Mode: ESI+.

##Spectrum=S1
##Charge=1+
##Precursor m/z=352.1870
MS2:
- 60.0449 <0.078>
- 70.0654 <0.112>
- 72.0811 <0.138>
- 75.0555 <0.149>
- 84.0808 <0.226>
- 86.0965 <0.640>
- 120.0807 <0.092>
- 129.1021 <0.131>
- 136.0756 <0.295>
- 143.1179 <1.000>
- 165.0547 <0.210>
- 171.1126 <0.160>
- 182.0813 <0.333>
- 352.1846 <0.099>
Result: [M+H]+ of C17H25N3O5; a weak lead is Gly-Ile-Tyr, CCC(C)C(NC(=O)CN)C(=O)NC(Cc1ccc(O)cc1)C(=O)O or something close to it. Estimated probability 0.51. Retention 2.0 min.
Annotated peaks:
  60.0449 C2H6NO+
  70.0654 C4H8N+
  72.0811 C4H10N+
  75.0555 C2H7N2O+
  84.0808 C5H10N+
  86.0965 C5H12N+
  120.0807 C8H10N+
  129.1021 C6H13N2O+
  136.0756 C8H10NO+
  143.1179 C7H15N2O+
  165.0547 C9H9O3+
  171.1126 C8H15N2O2+
  182.0813 C9H12NO3+
  352.1846 C17H26N3O5+ precursor
Possible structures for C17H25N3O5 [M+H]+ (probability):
  Gly-Leu-Tyr, CC(C)CC(NC(=O)CN)C(=O)NC(Cc1ccc(O)cc1)C(=O)O: 0.07
  Gly-Ile-Tyr, CCC(C)C(NC(=O)CN)C(=O)NC(Cc1ccc(O)cc1)C(=O)O: 0.06
  Ile-Gly-Tyr, CCC(C)C(N)C(=O)NCC(=O)NC(Cc1ccc(O)cc1)C(=O)O: 0.06
  Leu-Gly-Tyr, CC(C)CC(N)C(=O)NCC(=O)NC(Cc1ccc(O)cc1)C(=O)O: 0.05
  other: 0.76

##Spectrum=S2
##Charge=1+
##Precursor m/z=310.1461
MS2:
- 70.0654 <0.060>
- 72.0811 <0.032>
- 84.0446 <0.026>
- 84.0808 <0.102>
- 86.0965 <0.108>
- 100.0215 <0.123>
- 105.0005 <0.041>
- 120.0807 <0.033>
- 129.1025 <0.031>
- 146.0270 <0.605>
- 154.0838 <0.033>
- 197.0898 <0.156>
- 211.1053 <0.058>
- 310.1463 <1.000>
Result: Small ions: 120.0807 C8H10N+, 86.0965 C5H12N+, 84.0808 C5H10N+, 72.0811 C4H10N+, 70.0654 C4H8N+. Tentative formulas, best first: C16H24NO3S+ (67% of fragment height). Retention 2.0 min.

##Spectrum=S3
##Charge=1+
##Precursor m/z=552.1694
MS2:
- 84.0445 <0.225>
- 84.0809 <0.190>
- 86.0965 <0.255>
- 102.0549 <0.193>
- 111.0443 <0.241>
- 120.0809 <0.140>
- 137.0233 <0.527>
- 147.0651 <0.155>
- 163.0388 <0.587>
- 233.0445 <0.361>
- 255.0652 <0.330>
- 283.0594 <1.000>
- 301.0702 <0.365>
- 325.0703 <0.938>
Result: Tentative composition C25H30NO13+. Estimated probability 0.56. Retention 2.1 min.
Annotated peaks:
  111.0443 C6H7O2+
  137.0233 C7H5O3+
  147.0651 C6H11O4+
  163.0388 C9H7O3+
  233.0445 C12H9O5+
  255.0652 C15H11O4+
  283.0594 C16H11O5+
  301.0702 C16H13O6+
  325.0703 C18H13O6+

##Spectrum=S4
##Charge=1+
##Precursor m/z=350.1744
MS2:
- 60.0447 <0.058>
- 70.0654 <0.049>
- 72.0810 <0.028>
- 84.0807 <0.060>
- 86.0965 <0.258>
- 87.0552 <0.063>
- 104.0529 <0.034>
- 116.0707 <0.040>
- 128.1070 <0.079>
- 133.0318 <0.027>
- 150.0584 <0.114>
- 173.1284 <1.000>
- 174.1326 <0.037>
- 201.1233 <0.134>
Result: C14H28N3O5S+; most likely C14H27N3O5S as [M+H]+. No structure assigned. Class: Carboxylic acids and derivatives. Estimated probability 0.98. Retention 1.8 min.
Annotated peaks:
  60.0447 C2H6NO+
  70.0654 C4H8N+
  84.0807 C5H10N+
  86.0965 C5H12N+
  87.0552 C3H7N2O+
  128.1070 C7H14NO+
  150.0584 C5H12NO2S+
  173.1284 C8H17N2O2+
  201.1233 C9H17N2O3+
Possible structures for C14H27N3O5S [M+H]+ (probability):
  Ser-Ile-Met, CCC(C)C(NC(=O)C(N)CO)C(=O)NC(CCSC)C(=O)O: 0.30
  Ser-Leu-Met, CSCCC(NC(=O)C(CC(C)C)NC(=O)C(N)CO)C(=O)O: 0.16
  other: 0.54

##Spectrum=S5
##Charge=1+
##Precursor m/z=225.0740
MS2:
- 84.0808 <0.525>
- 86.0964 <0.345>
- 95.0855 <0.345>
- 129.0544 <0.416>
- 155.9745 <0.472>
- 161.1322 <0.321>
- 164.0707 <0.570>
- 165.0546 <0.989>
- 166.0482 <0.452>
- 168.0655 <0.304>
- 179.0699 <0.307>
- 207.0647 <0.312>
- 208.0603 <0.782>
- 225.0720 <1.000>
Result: Losses from the precursor: H2O to 207.0647, CH2O2 to 179.0699. Small ions: 168.0655 C8H10NO3+, 95.0855 C7H11+. Retention 1.8 min.

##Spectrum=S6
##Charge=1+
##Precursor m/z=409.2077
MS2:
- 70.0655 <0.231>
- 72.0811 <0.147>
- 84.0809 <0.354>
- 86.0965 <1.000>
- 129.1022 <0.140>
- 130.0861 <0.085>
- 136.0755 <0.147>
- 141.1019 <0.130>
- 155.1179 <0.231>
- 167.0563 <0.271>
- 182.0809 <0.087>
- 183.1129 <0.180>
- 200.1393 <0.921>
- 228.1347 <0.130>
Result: [M+H]+ of C19H28N4O6; a weak lead is Asn-Ile-Tyr, CCC(C)C(NC(=O)C(N)CC(N)=O)C(=O)NC(Cc1ccc(O)cc1)C(=O)O or something close to it. Class: Polypeptides. Estimated probability 0.52. Retention 2.0 min.
Annotated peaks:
  70.0655 C4H8N+
  72.0811 C4H10N+
  84.0809 C5H10N+
  86.0965 C5H12N+
  129.1022 C6H13N2O+
  130.0861 C6H12NO2+
  136.0755 C8H10NO+
  141.1019 C7H13N2O+
  155.1179 C8H15N2O+
  167.0563 C6H7N4O2+
  182.0809 C9H12NO3+
  183.1129 C9H15N2O2+
  200.1393 C9H18N3O2+
  228.1347 C10H18N3O3+
Possible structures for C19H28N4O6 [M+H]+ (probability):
  Asn-Ile-Tyr, CCC(C)C(NC(=O)C(N)CC(N)=O)C(=O)NC(Cc1ccc(O)cc1)C(=O)O: 0.18
  Asn-Leu-Tyr, CC(C)CC(NC(=O)C(N)CC(N)=O)C(=O)NC(Cc1ccc(O)cc1)C(=O)O: 0.04
  Ile-Asn-Tyr, CCC(C)C(N)C(=O)NC(CC(N)=O)C(=O)NC(Cc1ccc(O)cc1)C(=O)O: 0.04
  other: 0.74

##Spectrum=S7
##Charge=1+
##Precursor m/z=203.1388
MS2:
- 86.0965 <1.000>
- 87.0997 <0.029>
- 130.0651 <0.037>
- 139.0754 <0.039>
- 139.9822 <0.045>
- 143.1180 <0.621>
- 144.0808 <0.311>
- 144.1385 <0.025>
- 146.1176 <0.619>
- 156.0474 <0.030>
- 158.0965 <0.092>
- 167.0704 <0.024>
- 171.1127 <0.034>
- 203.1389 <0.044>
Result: [M+H]+ of C9H18N2O3; a weak lead is methyl (2S)-2-[(2-aminoacetyl)amino]-4-methylpentanoate, COC(=O)C(CC(C)C)NC(=O)CN or something close to it. Class: Carboxylic acids and derivatives. Estimated probability 0.64. Retention 1.8 min.
Annotated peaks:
  86.0965 C5H12N+
  143.1180 C7H15N2O+
  146.1176 C7H16NO2+
  203.1389 C9H19N2O3+ precursor
Possible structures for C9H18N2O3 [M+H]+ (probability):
  methyl (2S)-2-[(2-aminoacetyl)amino]-4-methylpentanoate, COC(=O)C(CC(C)C)NC(=O)CN: 0.64
  methyl (2S,3S)-2-[(2-aminoacetyl)amino]-3-methylpentanoate, CCC(C)C(NC(=O)CN)C(=O)OC: 0.03
  other: 0.33

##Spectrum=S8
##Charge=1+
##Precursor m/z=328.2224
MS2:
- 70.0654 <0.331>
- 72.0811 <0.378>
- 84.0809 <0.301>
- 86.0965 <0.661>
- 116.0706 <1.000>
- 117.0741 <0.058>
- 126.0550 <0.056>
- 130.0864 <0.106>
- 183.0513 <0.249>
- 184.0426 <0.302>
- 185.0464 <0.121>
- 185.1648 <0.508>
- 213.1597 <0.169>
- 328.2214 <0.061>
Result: [M+H]+ of C16H29N3O4; a weak lead is Leu-Val-Pro, CC(C)CC(N)C(=O)NC(C(=O)N1CCCC1C(=O)O)C(C)C or something close to it. Class: Carboxylic acids and derivatives. Estimated probability 0.52. Retention 1.9 min.
Annotated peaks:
  70.0654 C4H8N+
  72.0811 C4H10N+
  84.0809 C5H10N+
  86.0965 C5H12N+
  116.0706 C5H10NO2+
  126.0550 C6H8NO2+
  130.0864 C6H12NO2+
  185.1648 C10H21N2O+
  213.1597 C11H21N2O2+
  328.2214 C16H30N3O4+ precursor
Possible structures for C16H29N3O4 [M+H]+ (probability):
  Ile-Val-Pro, CCC(C)C(N)C(=O)NC(C(=O)N1CCCC1C(=O)O)C(C)C: 0.10
  Val-Ile-Pro, CCC(C)C(NC(=O)C(N)C(C)C)C(=O)N1CCCC1C(=O)O: 0.08
  Leu-Val-Pro, CC(C)CC(N)C(=O)NC(C(=O)N1CCCC1C(=O)O)C(C)C: 0.06
  Val-Leu-Pro, CC(C)CC(NC(=O)C(N)C(C)C)C(=O)N1CCCC1C(=O)O: 0.04
  other: 0.72

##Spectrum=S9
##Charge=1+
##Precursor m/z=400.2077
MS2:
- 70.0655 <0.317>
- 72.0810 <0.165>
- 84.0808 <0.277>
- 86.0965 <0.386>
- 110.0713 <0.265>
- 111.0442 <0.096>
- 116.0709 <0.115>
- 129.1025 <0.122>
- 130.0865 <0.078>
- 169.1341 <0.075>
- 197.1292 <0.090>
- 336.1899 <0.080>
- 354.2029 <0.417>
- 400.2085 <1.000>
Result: Losses from the precursor: CH2O2 to 354.2029, C8H13NO5 to 197.1292. Tentative formulas, best first: C18H30N3O7+ (100% of fragment height); C19H34N3O2S2+ (97% of fragment height). Top candidate: [M+H]+ of C18H29N3O7. Under C18H30N3O7+: assigned ions: 354.2029 C17H28N3O5+, 336.1899 C17H26N3O4+, 197.1292 C10H17N2O2+, 169.1341 C9H17N2O+, 130.0865 C6H12NO2+, 129.1025 C6H13N2O+, 116.0709 C5H10NO2+, 111.0442 C6H7O2+, 110.0713 C5H8N3+, 86.0965 C5H12N+, 84.0808 C5H10N+, 72.0810 C4H10N+, 70.0655 C4H8N+. Retention 2.0 min.

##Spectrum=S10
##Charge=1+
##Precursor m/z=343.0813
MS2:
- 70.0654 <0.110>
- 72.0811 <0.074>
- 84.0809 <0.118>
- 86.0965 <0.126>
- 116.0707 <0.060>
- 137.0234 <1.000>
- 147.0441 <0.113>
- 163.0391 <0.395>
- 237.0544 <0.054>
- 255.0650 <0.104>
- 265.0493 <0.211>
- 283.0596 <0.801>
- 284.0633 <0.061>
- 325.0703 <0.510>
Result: Losses from the precursor: H2O to 325.0703, C2H4O2 to 283.0596. Small ions: 116.0707 C5H10NO2+, 86.0965 C5H12N+, 84.0809 C5H10N+, 72.0811 C4H10N+, 70.0654 C4H8N+. Retention 2.1 min.

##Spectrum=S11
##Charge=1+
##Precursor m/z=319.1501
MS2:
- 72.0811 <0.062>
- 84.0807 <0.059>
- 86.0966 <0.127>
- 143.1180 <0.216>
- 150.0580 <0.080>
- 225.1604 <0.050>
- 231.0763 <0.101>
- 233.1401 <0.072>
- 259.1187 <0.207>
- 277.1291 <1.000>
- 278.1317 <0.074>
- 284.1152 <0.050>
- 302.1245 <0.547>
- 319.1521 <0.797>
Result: Losses from the precursor: NH3 to 302.1245, C6H8O6 to 143.1180. Tentative formulas, best first: C13H23N2O7+ (75% of fragment height); C14H19N6O3+ (82% of fragment height). Under C13H23N2O7+: fragment formulas: 302.1245 C13H20NO7+, 277.1291 C12H21O7+, 259.1187 C12H19O6+, 231.0763 C12H11N2O3+, 143.1180 C7H15N2O+, 86.0966 C5H12N+, 84.0807 C5H10N+, 72.0811 C4H10N+. Retention 1.9 min.

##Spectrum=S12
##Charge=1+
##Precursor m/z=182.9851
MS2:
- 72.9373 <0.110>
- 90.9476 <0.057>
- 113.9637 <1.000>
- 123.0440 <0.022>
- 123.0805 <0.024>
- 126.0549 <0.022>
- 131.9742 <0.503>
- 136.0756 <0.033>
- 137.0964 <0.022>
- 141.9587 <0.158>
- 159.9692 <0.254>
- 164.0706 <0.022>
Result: Likely inorganic or metal-containing ion. Estimated probability 0.80. Retention 2.0 min.

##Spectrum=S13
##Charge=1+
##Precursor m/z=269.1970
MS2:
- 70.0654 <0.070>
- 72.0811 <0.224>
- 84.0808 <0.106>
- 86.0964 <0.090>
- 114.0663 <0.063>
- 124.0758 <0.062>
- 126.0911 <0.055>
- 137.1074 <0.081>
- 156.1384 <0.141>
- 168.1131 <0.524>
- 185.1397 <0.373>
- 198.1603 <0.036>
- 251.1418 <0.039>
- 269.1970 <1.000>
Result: Small ions: 156.1384 C9H18NO+, 137.1074 C8H13N2+, 124.0758 C7H10NO+, 86.0964 C5H12N+, 84.0808 C5H10N+, 72.0811 C4H10N+, 70.0654 C4H8N+. Tentative formulas, best first: C13H25N4O2+ (94% of fragment height). Retention 2.1 min.

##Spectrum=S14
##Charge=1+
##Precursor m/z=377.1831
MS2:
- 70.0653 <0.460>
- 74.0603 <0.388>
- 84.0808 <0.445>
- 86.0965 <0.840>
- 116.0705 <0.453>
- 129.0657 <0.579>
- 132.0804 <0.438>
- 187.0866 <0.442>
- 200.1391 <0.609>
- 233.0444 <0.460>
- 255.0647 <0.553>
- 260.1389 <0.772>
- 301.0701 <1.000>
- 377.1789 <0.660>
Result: Small ions: 132.0804 C9H10N+, 129.0657 C5H9N2O2+, 116.0705 C5H10NO2+, 86.0965 C5H12N+, 84.0808 C5H10N+, 74.0603 C3H8NO+, 70.0653 C4H8N+. Retention 1.8 min.

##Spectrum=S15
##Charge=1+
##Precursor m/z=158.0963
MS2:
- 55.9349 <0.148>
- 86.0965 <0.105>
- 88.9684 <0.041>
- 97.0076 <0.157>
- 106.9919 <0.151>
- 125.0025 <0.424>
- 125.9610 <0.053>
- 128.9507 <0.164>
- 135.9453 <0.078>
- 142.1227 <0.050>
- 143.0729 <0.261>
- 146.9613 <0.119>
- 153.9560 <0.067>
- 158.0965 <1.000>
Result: The ion is C11H12N+. Possibly formed in the source. Retention 1.7 min.

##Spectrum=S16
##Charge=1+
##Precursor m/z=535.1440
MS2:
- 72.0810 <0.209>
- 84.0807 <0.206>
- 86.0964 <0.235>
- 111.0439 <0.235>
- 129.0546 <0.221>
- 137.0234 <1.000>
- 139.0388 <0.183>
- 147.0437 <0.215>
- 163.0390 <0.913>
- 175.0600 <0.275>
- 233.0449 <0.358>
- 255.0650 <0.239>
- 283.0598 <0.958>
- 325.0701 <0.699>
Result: Small ions: 129.0546 C6H9O3+, 86.0964 C5H12N+, 84.0807 C5H10N+, 72.0810 C4H10N+. Retention 2.0 min.

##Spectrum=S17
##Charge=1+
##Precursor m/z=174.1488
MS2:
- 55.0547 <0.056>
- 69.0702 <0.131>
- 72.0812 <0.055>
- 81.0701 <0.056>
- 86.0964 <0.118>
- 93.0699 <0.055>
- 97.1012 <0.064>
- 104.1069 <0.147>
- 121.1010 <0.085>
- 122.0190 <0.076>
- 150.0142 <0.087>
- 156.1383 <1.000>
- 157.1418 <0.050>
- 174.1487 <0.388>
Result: Tentatively 9-aminononanoic acid, NCCCCCCCCC(=O)O (C9H19NO2, [M+H]+). Estimated probability 0.64. Retention 1.8 min.
Annotated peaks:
  55.0547 C4H7+
  69.0702 C5H9+
  72.0812 C4H10N+
  81.0701 C6H9+
  86.0964 C5H12N+
  93.0699 C7H9+
  97.1012 C7H13+
  104.1069 C5H14NO+
  121.1010 C9H13+
  156.1383 C9H18NO+
  174.1487 C9H20NO2+ precursor
Possible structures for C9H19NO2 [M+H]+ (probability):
  9-aminononanoic acid, NCCCCCCCCC(=O)O: 0.64
  other: 0.36

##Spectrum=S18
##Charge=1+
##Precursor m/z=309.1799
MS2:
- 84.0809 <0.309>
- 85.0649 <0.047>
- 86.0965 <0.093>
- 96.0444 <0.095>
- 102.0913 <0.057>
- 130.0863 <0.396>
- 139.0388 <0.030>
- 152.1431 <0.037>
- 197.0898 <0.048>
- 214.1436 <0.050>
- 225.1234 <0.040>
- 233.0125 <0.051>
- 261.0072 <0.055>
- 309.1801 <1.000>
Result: Tentative composition C16H25N2O4+. Estimated probability 0.64. Retention 1.7 min.
Annotated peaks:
  84.0809 C5H10N+
  85.0649 C5H9O+
  86.0965 C5H12N+
  96.0444 C5H6NO+
  102.0913 C5H12NO+
  130.0863 C6H12NO2+
  139.0388 C7H7O3+
  152.1431 C10H18N+
  214.1436 C11H20NO3+
  225.1234 C11H17N2O3+
  309.1801 C16H25N2O4+ precursor

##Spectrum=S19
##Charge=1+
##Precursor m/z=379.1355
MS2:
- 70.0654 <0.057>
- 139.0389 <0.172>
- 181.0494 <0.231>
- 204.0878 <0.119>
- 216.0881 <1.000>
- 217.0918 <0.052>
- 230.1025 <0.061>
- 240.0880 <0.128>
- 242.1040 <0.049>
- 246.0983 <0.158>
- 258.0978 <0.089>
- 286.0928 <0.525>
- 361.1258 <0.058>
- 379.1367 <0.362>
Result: C15H19N6O6+; most likely C15H18N6O6 as [M+H]+. No structure assigned. Estimated probability 0.89. Retention 2.0 min.
Annotated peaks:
  70.0654 C4H8N+
  139.0389 C7H7O3+
  181.0494 C9H9O4+
  204.0878 C9H10N5O+
  216.0881 C10H10N5O+
  240.0880 C12H10N5O+
  242.1040 C12H12N5O+
  286.0928 C13H12N5O3+
  361.1258 C15H17N6O5+
  379.1367 C15H19N6O6+ precursor
Possible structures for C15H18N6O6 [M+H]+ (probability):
  COC(=O)NC(C(=O)O)C(O)Cc1c(C)nc2n(C)c3nc[nH]c3c(=O)n12 (in silico): 0.22
  other: 0.78

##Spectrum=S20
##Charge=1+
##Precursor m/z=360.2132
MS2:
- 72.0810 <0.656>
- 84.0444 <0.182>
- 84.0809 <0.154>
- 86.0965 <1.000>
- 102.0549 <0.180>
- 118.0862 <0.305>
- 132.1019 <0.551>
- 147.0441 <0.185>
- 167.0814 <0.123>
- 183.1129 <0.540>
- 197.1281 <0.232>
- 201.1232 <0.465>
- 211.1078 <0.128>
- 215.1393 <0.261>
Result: [M+H]+ of C16H29N3O6; a weak lead is Glu-Val-Ile, CCC(C)C(NC(=O)C(NC(=O)C(N)CCC(=O)O)C(C)C)C(=O)O or something close to it. Estimated probability 0.52. Retention 2.0 min.
Annotated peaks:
  72.0810 C4H10N+
  84.0444 C4H6NO+
  84.0809 C5H10N+
  86.0965 C5H12N+
  102.0549 C4H8NO2+
  118.0862 C5H12NO2+
  132.1019 C6H14NO2+
  147.0441 C9H7O2+
  167.0814 C8H11N2O2+
  183.1129 C9H15N2O2+
  197.1281 C10H17N2O2+
  201.1232 C9H17N2O3+
  211.1078 C10H15N2O3+
  215.1393 C10H19N2O3+
Possible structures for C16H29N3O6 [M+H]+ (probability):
  Glu-Val-Ile, CCC(C)C(NC(=O)C(NC(=O)C(N)CCC(=O)O)C(C)C)C(=O)O: 0.25
  Glu-Val-Leu, CC(C)CC(NC(=O)C(NC(=O)C(N)CCC(=O)O)C(C)C)C(=O)O: 0.13
  other: 0.62

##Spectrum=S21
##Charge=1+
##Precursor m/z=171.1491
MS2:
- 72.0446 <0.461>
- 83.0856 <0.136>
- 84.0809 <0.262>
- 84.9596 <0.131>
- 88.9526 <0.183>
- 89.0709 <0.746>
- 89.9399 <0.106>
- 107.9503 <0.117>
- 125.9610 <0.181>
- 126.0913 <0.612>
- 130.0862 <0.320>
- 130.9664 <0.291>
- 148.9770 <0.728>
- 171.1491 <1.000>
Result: [M+H]+ of C9H18N2O; a weak lead is 3-Cyclohexyl-1,1-dimethylurea, CN(C)C(=O)NC1CCCCC1 or something close to it. A better scan would help confirm this. Estimated probability 0.54. Retention 1.7 min.
Annotated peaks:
  72.0446 C3H6NO+
  83.0856 C6H11+
  84.0809 C5H10N+
  89.0709 C3H9N2O+
  126.0913 C7H12NO+
  171.1491 C9H19N2O+ precursor
Possible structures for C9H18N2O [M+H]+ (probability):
  3-Cyclohexyl-1,1-dimethylurea, CN(C)C(=O)NC1CCCCC1: 0.40
  other: 0.60

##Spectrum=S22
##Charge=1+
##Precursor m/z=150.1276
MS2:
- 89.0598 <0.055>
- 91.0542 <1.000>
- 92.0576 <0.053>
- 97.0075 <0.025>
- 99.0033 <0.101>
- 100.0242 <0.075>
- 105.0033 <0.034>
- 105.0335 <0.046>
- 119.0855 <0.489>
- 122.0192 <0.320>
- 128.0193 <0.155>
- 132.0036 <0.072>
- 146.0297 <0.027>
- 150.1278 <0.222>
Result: Tentative composition C10H16N+. The call may need more than this one scan. Estimated probability 0.81. Retention 1.7 min.
Annotated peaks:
  91.0542 C7H7+
  119.0855 C9H11+
  150.1278 C10H16N+ precursor
Possible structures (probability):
  Benzyltrimethylammonium, C[N+](C)(C)Cc1ccccc1 as [M]+: 0.27
  Methamphetamine, CNC(C)Cc1ccccc1 as [M+H]+: 0.04
  other: 0.69

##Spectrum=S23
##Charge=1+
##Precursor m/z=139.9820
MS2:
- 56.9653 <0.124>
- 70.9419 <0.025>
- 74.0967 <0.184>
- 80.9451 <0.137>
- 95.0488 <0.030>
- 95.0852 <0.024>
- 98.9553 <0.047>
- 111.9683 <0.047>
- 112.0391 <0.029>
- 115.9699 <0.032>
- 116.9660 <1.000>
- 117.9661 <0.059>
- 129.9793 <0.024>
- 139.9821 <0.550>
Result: Likely inorganic or metal-containing ion. A better scan would help confirm this. Estimated probability 0.78. Retention 1.7 min.

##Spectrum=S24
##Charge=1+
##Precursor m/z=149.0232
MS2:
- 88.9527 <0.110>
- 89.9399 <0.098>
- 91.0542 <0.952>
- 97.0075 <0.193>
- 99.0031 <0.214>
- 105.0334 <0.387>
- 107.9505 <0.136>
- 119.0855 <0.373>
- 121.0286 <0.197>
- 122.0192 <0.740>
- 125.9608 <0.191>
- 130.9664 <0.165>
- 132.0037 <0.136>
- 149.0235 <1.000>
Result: Tentative composition C8H5O3+. Possibly formed in the source. Much of the strong signal is not assigned to this ion. Retention 1.7 min.

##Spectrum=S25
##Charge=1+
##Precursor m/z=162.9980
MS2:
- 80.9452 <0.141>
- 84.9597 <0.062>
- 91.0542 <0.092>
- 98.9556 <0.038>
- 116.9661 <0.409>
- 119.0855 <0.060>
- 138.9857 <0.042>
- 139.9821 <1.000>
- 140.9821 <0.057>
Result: Likely inorganic or metal-containing ion. Estimated probability 0.80. Retention 1.8 min.

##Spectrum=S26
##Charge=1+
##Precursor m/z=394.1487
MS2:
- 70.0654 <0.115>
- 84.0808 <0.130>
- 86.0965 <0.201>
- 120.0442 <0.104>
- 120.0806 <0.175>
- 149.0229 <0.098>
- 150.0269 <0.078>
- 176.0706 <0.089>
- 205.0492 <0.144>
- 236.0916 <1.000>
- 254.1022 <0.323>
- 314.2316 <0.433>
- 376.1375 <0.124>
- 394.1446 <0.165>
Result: Tentative composition C19H24NO8+. Estimated probability 0.55. Retention 1.9 min.
Annotated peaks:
  70.0654 C4H8N+
  84.0808 C5H10N+
  86.0965 C5H12N+
  120.0442 C7H6NO+
  120.0806 C8H10N+
  149.0229 C8H5O3+
  176.0706 C10H10NO2+
  205.0492 C11H9O4+
  236.0916 C12H14NO4+
  254.1022 C12H16NO5+
  376.1375 C19H22NO7+

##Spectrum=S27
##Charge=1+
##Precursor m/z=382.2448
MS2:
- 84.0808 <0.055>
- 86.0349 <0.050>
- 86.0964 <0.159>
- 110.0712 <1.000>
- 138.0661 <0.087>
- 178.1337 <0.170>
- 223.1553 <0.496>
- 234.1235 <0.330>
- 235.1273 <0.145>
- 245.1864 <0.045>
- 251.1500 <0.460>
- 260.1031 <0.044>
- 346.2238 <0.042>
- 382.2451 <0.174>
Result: [M+H]+ of C18H31N5O4; a weak lead is CCC(C)C(NC(=O)C(NC(=O)C(N)Cc1cnc[nH]1)C(C)CC)C(=O)O or something close to it. Class: Polypeptides. Estimated probability 0.52. Retention 1.9 min.
Annotated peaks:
  84.0808 C5H10N+
  86.0964 C5H12N+
  110.0712 C5H8N3+
  138.0661 C6H8N3O+
  178.1337 C10H16N3+
  223.1553 C11H19N4O+
  234.1235 C12H16N3O2+
  245.1864 C12H25N2O3+
  251.1500 C12H19N4O2+
  346.2238 C18H28N5O2+
  382.2451 C18H32N5O4+ precursor
Possible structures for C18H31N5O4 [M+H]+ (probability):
  CC(C)CC(NC(=O)C(CC(C)C)NC(=O)C(N)Cc1cnc[nH]1)C(=O)O: 0.16
  CCC(C)C(NC(=O)C(CC(C)C)NC(=O)C(N)Cc1cnc[nH]1)C(=O)O: 0.08
  CCC(C)C(NC(=O)C(NC(=O)C(N)Cc1cnc[nH]1)C(C)CC)C(=O)O: 0.08
  CCC(C)C(NC(=O)C(N)Cc1cnc[nH]1)C(=O)NC(CC(C)C)C(=O)O: 0.06
  other: 0.62

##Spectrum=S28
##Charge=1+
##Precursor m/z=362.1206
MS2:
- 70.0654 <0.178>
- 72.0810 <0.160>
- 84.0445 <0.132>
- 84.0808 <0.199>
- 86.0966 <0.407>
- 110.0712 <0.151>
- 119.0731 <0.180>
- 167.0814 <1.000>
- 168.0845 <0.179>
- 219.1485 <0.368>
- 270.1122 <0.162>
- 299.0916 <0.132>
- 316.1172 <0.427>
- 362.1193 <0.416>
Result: Small ions: 167.0814 C8H11N2O2+, 110.0712 C5H8N3+, 86.0966 C5H12N+, 84.0808 C5H10N+, 84.0445 C4H6NO+, 72.0810 C4H10N+, 70.0654 C4H8N+. Retention 1.8 min.

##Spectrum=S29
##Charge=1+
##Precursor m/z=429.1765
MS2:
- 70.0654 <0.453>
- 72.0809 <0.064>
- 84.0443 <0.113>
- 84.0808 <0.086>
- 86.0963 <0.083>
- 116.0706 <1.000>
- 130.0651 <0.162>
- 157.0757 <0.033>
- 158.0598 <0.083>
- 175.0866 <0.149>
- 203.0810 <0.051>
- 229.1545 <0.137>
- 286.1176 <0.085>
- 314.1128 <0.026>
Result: Tentative composition C21H25N4O6+. Class: Carboxylic acids and derivatives. Estimated probability 0.69. Retention 1.7 min.
Annotated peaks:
  70.0654 C4H8N+
  72.0809 C4H10N+
  84.0443 C4H6NO+
  84.0808 C5H10N+
  86.0963 C5H12N+
  116.0706 C5H10NO2+
  130.0651 C9H8N+
  158.0598 C10H8NO+
  175.0866 C10H11N2O+
  203.0810 C11H11N2O2+
  286.1176 C15H16N3O3+

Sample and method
Sample origin: Homo sapiens
Mass spectrometer: Q Exactive
Study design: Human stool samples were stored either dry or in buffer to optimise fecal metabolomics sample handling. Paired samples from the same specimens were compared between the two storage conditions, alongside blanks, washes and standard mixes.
Method: C18 RP UHPLC positive, Q Exactive
Material: stool
Treatment: stored dry (no buffer)
Title: Neurogerm Core buffer-stored samples.
Accession: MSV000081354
